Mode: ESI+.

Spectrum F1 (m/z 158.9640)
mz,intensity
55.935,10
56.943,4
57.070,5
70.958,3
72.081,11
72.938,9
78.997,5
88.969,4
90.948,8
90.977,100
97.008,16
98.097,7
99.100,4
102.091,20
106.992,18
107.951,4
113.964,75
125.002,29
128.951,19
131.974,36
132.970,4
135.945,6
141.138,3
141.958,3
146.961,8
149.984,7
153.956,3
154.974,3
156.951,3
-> Likely inorganic or metal-containing ion. A better scan would help confirm this. (p = 0.77). Eluted at 266 s.

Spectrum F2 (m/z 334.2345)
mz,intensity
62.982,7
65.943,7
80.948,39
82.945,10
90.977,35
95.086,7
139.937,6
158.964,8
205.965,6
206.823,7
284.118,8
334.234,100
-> Ion formula C18H33NNaO3+; adduct and structure open. This ion alone may not settle the call. Eluted at 266 s.

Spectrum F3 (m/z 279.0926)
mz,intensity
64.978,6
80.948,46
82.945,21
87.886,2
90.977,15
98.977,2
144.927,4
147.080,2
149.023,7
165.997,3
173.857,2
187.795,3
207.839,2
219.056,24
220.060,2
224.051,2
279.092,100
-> Ion formula C18H16OP+; adduct and structure open. A better scan would help confirm this. Much of the strong signal is not assigned to this ion. Eluted at 267 s.

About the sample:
Sample origin: Homo sapiens
Acquired on: Q Exactive
Material: blood plasma
Title: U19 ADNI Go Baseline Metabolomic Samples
Keywords: plasma
MassIVE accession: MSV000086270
